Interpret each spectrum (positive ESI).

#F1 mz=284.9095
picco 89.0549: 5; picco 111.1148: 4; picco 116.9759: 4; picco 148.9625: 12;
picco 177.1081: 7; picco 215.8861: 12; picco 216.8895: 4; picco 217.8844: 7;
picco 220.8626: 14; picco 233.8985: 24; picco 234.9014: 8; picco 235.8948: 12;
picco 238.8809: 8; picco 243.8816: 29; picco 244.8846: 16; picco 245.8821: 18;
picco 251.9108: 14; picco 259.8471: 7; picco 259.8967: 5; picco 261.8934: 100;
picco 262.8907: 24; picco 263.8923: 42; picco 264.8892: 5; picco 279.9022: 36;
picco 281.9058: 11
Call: Likely inorganic or metal-containing ion. (p = 0.80). tR 401 s.

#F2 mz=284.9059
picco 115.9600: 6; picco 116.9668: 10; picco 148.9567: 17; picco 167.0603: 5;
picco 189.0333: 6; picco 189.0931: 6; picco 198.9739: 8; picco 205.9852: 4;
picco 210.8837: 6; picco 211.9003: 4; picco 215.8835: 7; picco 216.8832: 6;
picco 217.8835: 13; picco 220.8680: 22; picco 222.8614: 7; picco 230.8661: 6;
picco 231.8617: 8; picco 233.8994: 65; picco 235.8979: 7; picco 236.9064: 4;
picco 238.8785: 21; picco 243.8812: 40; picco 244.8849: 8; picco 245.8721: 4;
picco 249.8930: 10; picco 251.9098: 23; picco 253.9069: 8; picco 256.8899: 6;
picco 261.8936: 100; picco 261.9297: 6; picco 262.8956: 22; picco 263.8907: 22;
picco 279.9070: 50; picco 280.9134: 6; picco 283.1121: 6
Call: Likely inorganic or metal-containing ion. (p = 0.80). tR 404 s.

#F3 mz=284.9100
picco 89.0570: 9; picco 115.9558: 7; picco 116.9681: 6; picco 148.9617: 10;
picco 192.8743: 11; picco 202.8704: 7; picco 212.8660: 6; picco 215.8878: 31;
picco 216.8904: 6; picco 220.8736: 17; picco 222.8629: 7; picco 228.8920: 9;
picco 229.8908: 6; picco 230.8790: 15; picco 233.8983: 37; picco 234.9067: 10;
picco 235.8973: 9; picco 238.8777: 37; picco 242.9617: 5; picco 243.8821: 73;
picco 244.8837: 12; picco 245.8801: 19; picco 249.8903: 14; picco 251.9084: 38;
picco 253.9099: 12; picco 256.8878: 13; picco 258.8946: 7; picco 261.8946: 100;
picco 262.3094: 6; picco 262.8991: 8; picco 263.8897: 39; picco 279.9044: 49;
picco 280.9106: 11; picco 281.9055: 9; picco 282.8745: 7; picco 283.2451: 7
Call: Likely inorganic or metal-containing ion. (p = 0.80). tR 414 s.

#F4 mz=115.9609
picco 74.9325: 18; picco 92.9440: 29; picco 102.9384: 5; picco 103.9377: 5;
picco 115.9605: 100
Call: Likely inorganic or metal-containing ion. (p = 0.80). tR 416 s.

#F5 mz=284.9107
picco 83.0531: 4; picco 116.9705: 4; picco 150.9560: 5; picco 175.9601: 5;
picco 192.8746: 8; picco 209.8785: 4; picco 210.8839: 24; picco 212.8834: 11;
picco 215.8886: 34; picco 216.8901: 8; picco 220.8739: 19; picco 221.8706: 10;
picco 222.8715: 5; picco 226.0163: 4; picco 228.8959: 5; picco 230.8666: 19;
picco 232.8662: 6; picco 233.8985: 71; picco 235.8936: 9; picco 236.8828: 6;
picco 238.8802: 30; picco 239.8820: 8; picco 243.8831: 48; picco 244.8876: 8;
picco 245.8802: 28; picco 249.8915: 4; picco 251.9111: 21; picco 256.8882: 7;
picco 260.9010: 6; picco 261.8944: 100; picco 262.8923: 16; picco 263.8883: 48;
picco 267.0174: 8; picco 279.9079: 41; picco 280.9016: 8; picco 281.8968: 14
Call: Likely inorganic or metal-containing ion. (p = 0.80). tR 421 s.

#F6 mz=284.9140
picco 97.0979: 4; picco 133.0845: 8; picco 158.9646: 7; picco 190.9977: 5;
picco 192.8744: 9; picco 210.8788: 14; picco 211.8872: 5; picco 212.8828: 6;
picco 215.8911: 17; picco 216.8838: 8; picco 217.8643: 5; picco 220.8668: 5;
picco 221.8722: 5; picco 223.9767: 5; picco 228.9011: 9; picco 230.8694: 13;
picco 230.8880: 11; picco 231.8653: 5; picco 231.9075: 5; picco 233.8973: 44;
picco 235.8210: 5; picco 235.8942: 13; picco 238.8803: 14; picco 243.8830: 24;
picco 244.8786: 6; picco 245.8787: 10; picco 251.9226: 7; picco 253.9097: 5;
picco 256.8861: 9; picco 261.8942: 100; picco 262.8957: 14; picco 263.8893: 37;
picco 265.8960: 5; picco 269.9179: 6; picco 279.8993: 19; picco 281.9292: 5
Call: Likely inorganic or metal-containing ion. (p = 0.80). tR 427 s.

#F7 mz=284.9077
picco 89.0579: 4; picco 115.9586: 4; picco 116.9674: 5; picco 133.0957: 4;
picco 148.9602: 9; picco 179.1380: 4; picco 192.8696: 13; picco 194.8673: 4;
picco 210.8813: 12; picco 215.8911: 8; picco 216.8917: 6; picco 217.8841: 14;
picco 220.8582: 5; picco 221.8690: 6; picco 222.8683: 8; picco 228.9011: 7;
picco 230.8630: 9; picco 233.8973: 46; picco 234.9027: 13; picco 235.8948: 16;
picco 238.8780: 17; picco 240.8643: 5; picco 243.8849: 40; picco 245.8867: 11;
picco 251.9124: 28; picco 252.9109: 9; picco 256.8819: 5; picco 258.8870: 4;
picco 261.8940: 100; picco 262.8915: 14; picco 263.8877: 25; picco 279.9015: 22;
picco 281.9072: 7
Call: Likely inorganic or metal-containing ion. This scan alone may not settle the call. (p = 0.52). tR 429 s.

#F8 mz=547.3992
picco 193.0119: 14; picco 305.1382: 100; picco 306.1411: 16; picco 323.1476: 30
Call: Ion C33H55O6+, likely [M+H]+ of C33H54O6; structure open. Likely class: Benzene and substituted derivatives. (p = 0.94). tR 430 s.
Possible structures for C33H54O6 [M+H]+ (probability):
- Tris(2-ethylhexyl)trimellitate, CCCCC(CC)COC(=O)c1ccc(C(=O)OCC(CC)CCCC)c(C(=O)OCC(CC)CCCC)c1 (0.30)
- trioctyl benzene-1,2,4-tricarboxylate, CCCCCCCCOC(=O)c1ccc(C(=O)OCCCCCCCC)c(C(=O)OCCCCCCCC)c1 (0.14)
- tris(6-methylheptyl) benzene-1,2,4-tricarboxylate, CC(C)CCCCCOC(=O)c1ccc(C(=O)OCCCCCC(C)C)c(C(=O)OCCCCCC(C)C)c1 (0.09)
- trioctan-2-yl benzene-1,2,4-tricarboxylate, CCCCCCC(C)OC(=O)c1ccc(C(=O)OC(C)CCCCCC)c(C(=O)OC(C)CCCCCC)c1 (0.04)
- other (0.43)
Peak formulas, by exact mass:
- 193.0119 C9H5O5+
- 305.1382 C17H21O5+
- 323.1476 C17H23O6+

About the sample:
Acquired on: maXis
Study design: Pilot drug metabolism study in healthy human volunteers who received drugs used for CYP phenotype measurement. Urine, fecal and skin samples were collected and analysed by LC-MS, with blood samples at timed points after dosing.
Run details: run type: blank
Data set: DrugMetabolism
Keywords: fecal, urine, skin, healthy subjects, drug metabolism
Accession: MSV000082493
